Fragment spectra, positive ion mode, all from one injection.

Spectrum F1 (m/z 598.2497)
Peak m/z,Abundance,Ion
85.0284,58,C4H5O2+
97.0284,105,C5H5O2+
109.0286,48,C6H5O2+
127.0394,89,C6H7O3+
137.0598,429,C8H9O2+
145.0496,153,C6H9O4+
151.0752,48,C9H11O2+
163.0753,500,C10H11O2+
175.0754,66,C11H11O2+
177.0911,194,C11H13O2+
187.0757,99,C12H11O2+
203.0709,49,C12H11O3+
205.0860,1000,C12H13O3+
223.0965,330,C12H15O4+
229.0862,141,C14H13O3+
245.0813,52,C14H13O4+
247.0961,65,C14H15O4+
271.0975,47,C16H15O4+
C28H40NO13+; most likely C28H36O13 as [M+NH4]+. No structure assigned. tR 5.8 min.

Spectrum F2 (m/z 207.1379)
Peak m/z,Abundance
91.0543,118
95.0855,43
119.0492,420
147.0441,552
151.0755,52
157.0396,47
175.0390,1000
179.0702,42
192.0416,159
Ion formula probably C13H19O2+. A better scan would help confirm this. Some main peaks are unassigned, so the spectrum may be mixed. tR 5.4 min.

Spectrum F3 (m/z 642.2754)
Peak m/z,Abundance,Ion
85.0285,75,C4H5O2+
97.0285,86,C5H5O2+
127.0390,91,C6H7O3+
137.0598,425,C8H9O2+
145.0495,141,C6H9O4+
151.0754,74,C9H11O2+
163.0754,500,C10H11O2+
175.0755,61,C11H11O2+
177.0911,191,C11H13O2+
187.0754,126,C12H11O2+
203.0704,56,C12H11O3+
205.0860,1000,C12H13O3+
223.0965,351,C12H15O4+
229.0860,195,C14H13O3+
245.0807,55,C14H13O4+
247.0965,119,C14H15O4+
271.0964,70,C16H15O4+
331.1175,54,C18H19O6+
Ion formula probably C30H44NO14+. tR 5.4 min.

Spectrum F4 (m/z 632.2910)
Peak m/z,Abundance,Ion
85.0286,57,C4H5O2+
127.0390,54,C6H7O3+
149.0596,62,C9H9O2+
155.0702,281,C8H11O3+
163.0390,76,C9H7O3+
167.0703,1000,C9H11O3+
175.0751,134,C11H11O2+
177.0556,78,C10H9O3+
177.0909,541,C11H13O2+
181.0859,669,C10H13O3+
193.0860,82,C11H13O3+
195.0654,59,C10H11O4+
207.1015,430,C12H15O3+
209.0820,148,
209.1171,565,C12H17O3+
221.1168,66,C13H17O3+
225.1119,249,C12H17O4+
237.1119,77,C13H17O4+
C29H46NO14+; most likely C29H42O14 as [M+NH4]+. No structure assigned. tR 5.1 min.
Structure candidates for C29H42O14 [M+NH4]+, most likely first: COc1cc(CCC(C)O)cc(OC)c1OC(CO)C(O)c1cc(OC)c(OC2OC(CO)C(O)C(O)C2O)c(OC)c1: 0.14; something else: 0.86

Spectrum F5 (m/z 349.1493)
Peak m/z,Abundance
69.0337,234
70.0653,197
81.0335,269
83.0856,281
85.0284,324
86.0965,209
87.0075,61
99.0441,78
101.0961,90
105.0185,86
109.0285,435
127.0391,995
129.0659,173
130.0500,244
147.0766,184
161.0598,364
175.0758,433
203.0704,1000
Small ions: 147.0766 C5H11N2O3+, 130.0500 C5H8NO3+, 129.0659 C5H9N2O2+, 127.0391 C6H7O3+, 109.0285 C6H5O2+, 105.0185 C3H5O4+, 101.0961 C6H13O+, 99.0441 C5H7O2+, 87.0075 C3H3O3+, 86.0965 C5H12N+, 85.0284 C4H5O2+, 83.0856 C6H11+, 81.0335 C5H5O+, 70.0653 C4H8N+, 69.0337 C4H5O+. Commonly read as 86.0965 (leucine or isoleucine immonium), 70.0653 (proline immonium), though other structures fit. tR 3.7 min.

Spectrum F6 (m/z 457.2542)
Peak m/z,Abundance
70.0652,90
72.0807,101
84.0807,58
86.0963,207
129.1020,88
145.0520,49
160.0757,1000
Tentative formulas, best first: C22H37N2O8+, score 0.72. If C22H37N2O8+: fragment formulas: 160.0757 C10H10NO+, 129.1020 C6H13N2O+, 86.0963 C5H12N+, 84.0807 C5H10N+, 72.0807 C4H10N+, 70.0652 C4H8N+. tR 4.2 min.

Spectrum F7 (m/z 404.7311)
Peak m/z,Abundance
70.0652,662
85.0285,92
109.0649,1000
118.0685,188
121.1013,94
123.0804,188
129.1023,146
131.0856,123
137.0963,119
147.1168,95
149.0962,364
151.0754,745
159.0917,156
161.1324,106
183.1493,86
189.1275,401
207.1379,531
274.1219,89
Small ions: 161.1324 C12H17+, 159.0917 C10H11N2+, 151.0754 C9H11O2+, 149.0962 C10H13O+, 147.1168 C11H15+, 137.0963 C9H13O+, 131.0856 C10H11+, 129.1023 C6H13N2O+, 123.0804 C8H11O+, 121.1013 C9H13+, 109.0649 C7H9O+, 85.0285 C4H5O2+, 70.0652 C4H8N+. Commonly read as 159.0917 (tryptophan immonium), 70.0652 (proline immonium), though other structures fit. tR 4.6 min.

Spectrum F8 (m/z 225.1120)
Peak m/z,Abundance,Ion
128.0529,69,
129.0566,161,
151.0390,61,C8H7O3+ (C4H10O lost)
161.0597,50,C10H9O2+ (C2H8O2 lost)
165.0911,57,C10H13O2+ (C2H4O2 lost)
183.0655,57,C9H11O4+ (C3H6 lost)
192.0517,41,
193.0558,223,
193.0860,1000,C11H13O3+ (CH4O lost)
225.1122,114,precursor
C12H17O4+; most likely C12H16O4 as [M+H]+. No structure assigned. tR 5.0 min.

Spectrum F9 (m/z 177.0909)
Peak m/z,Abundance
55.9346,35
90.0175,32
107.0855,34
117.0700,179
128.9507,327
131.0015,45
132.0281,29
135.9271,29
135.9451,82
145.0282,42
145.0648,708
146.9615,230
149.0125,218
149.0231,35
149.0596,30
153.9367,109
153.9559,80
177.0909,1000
Ion formula C11H13O2+; adduct and structure open. tR 4.8 min.

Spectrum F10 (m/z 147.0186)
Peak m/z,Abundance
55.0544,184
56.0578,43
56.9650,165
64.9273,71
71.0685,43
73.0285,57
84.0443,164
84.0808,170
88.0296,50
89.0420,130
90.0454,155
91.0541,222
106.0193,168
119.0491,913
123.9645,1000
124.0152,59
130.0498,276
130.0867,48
Small ions: 84.0443 C4H6NO+. Commonly read as 84.0443 (glutamate or glutamine fragment), though other structures fit. tR 5.2 min.

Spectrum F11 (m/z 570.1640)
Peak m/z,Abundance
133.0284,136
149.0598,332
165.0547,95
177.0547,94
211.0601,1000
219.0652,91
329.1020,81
Tentative formulas, best first: C25H32NO12S+, score 0.16. tR 5.1 min.

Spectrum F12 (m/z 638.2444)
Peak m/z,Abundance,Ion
70.0653,78,
86.0969,73,
129.1028,72,
161.0598,1000,C10H9O2+
175.0755,967,C11H11O2+
179.0706,41,C10H11O3+
203.0703,634,C12H11O3+
221.0809,442,C12H13O4+
Ion formula probably C30H40NO14+. tR 5.2 min.

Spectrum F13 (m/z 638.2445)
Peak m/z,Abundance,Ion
161.0598,462,C10H9O2+
175.0754,539,C11H11O2+
203.0703,1000,C12H11O3+
221.0808,124,C12H13O4+
347.1124,75,C18H19O7+
Ion formula probably C30H40NO14+. tR 5.7 min.

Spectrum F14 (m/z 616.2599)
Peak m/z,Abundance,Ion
70.0652,235,
131.0494,162,C9H7O+
137.0600,369,C8H9O2+
151.0753,212,C9H11O2+
161.0597,593,C10H9O2+
175.0752,164,C11H11O2+
181.0491,172,C9H9O4+
187.0753,551,C12H11O2+
221.0814,288,C12H13O4+
229.0857,531,C14H13O3+
247.0964,577,C14H15O4+
265.1078,158,C14H17O5+
285.1119,1000,C17H17O4+
287.1285,207,C17H19O4+
297.1110,150,
311.1276,468,C19H19O4+
353.1387,232,
371.1472,361,
Ion formula probably C28H42NO14+. tR 4.1 min.

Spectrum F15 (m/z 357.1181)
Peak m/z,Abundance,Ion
81.0699,86,C6H9+
84.0808,66,
89.0233,88,C3H5O3+
99.0441,81,C5H7O2+
102.0913,48,
115.0390,69,C5H7O3+
123.1169,346,C9H15+
137.0598,66,C8H9O2+
143.0941,80,
145.0648,58,C10H9O+
159.0652,255,C7H11O4+ (C9H10O5 lost)
163.0753,177,C10H11O2+ (C6H10O7 lost)
176.0919,64,
177.0910,173,C11H13O2+ (C5H8O7 lost)
202.1075,73,
205.0860,270,C12H13O3+ (C4H8O6 lost)
216.1231,1000,
250.1542,55,
C16H21O9+; most likely C16H20O9 as [M+H]+. No structure assigned. A better scan would help confirm this. tR 4.9 min.

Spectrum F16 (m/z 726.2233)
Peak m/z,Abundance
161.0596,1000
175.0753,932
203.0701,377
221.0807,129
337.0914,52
Tentative formulas, best first: C32H40NO18+, score 0.89. If C32H40NO18+: main product ions: 337.0914 C16H17O8+, 221.0807 C12H13O4+, 203.0701 C12H11O3+, 175.0753 C11H11O2+, 161.0596 C10H9O2+. tR 4.9 min.

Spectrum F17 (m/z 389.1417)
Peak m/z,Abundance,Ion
72.0806,70,
86.0964,45,
95.0491,121,C6H7O+
99.0440,108,C5H7O2+
107.0490,72,C7H7O+
109.1013,184,C8H13+
123.1168,81,C9H15+
133.1013,357,C10H13+
151.1120,123,C10H15O+
153.0913,258,C9H13O2+
173.1326,155,C13H17+
191.1429,275,C13H19O+ (C2H7NaO9 lost)
209.1537,240,C13H21O2+ (C2H5NaO8 lost)
227.0530,154,C8H12NaO6+ (C7H14O4 lost)
271.0426,92,C9H12NaO8+ (C6H14O2 lost)
303.1422,287,C12H24NaO7+ (C3H2O3 lost)
345.1521,880,C14H26NaO8+ (CO2 lost)
389.1413,1000,precursor
C15H26NaO10+; most likely C15H26O10 as [M+Na]+. No structure assigned. Likely class: Fatty Acyls. A better scan would help confirm this. tR 3.7 min.

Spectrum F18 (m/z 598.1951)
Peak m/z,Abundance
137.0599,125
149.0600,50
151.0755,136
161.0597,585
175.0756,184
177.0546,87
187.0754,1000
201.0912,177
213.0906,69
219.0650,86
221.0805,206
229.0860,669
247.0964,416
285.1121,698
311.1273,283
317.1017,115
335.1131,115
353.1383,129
Small ions: 151.0755 C9H11O2+, 137.0599 C8H9O2+. Tentative formulas, best first: C27H36NO12S+, score 0.21. tR 4.1 min.

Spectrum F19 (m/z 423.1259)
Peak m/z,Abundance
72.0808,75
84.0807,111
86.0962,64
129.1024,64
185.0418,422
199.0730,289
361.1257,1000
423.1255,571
Tentative formulas, best first: C16H19N6O8+, score 0.57. If right, neutral C16H18N6O8, [M+H]+. If C16H19N6O8+: fragment formulas: 361.1257 C15H17N6O5+, 199.0730 C9H7N6+, 129.1024 C6H13N2O+, 86.0962 C5H12N+, 84.0807 C5H10N+, 72.0808 C4H10N+. tR 3.8 min.

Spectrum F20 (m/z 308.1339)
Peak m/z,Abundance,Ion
83.0857,290,C6H11+
111.0806,445,C7H11O+ (C5H11NO7 lost)
129.0909,148,C7H13O2+ (C5H9NO6 lost)
130.0655,84,C9H8N+ (C3H14O8 lost)
139.0760,127,C8H11O2+ (C4H11NO6 lost)
157.0860,632,C8H13O3+ (C4H9NO5 lost)
175.0966,1000,C8H15O4+ (C4H7NO4 lost)
207.0652,42,C11H11O4+ (CH11NO4 lost)
255.0858,159,C12H15O6+ (2 H2O + NH3 lost)
273.0970,985,C12H17O7+ (H2O + NH3 lost)
Ion formula probably C12H22NO8+. tR 5.0 min.

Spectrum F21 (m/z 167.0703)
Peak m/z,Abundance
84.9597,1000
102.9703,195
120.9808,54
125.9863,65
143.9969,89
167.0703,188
Ion formula probably C9H11O3+. The call may need more than this one scan. Some main peaks are unassigned, so the spectrum may be mixed. tR 3.8 min.

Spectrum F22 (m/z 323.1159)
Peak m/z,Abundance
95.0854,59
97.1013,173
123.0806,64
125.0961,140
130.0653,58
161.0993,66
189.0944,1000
Tentative formulas, best first: C13H23O7S+, score 0.90. If right, neutral C13H22O7S, [M+H]+. If C13H23O7S+: fragment formulas: 189.0944 C9H17O2S+, 161.0993 C8H17OS+, 125.0961 C8H13O+, 123.0806 C8H11O+, 97.1013 C7H13+, 95.0854 C7H11+. tR 4.9 min.

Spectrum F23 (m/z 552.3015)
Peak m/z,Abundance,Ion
69.0700,287,C5H9+
81.0700,402,C6H9+
123.0805,279,C8H11O+
143.0704,561,C7H11O3+
153.0912,638,C9H13O2+
154.0947,322,
165.0911,513,C10H13O2+
166.0943,329,
200.1515,341,
217.1588,338,C15H21O+
218.1623,506,
245.1534,606,C16H21O2+
246.1572,1000,
263.1641,446,C16H23O3+
264.1676,687,
286.1150,304,
338.2044,612,
356.2148,638,
C25H46NO12+; most likely C25H42O12 as [M+NH4]+. No structure assigned. A better scan would help confirm this. tR 5.6 min.

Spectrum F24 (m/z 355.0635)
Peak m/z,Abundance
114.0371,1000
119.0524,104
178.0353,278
Tentative formulas, best first: C11H19N2O7S2+, score 0.10. tR 5.2 min.

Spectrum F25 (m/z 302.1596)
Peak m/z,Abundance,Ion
70.0652,142,
85.0285,492,C4H5O2+
88.0757,887,
89.0790,391,
90.0797,80,
91.0390,41,C3H7O3+
97.0284,106,C5H5O2+
112.0757,401,
127.0390,188,C6H7O3+ (C8H17NO3 lost)
140.0703,101,
145.0496,247,C6H9O4+ (C8H15NO2 lost)
213.0912,230,C14H13O2+ (H11NO4 lost)
214.0943,546,
215.0973,1000,
Ion formula C14H24NO6+; adduct and structure open. Likely class: Organooxygen compounds. A better scan would help confirm this. tR 4.7 min.

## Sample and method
Sample origin: Arabidopsis thaliana
Mass spectrometer: Q Exactive
Genotype: tt4-2 mutant expressing kava SPS1
Title: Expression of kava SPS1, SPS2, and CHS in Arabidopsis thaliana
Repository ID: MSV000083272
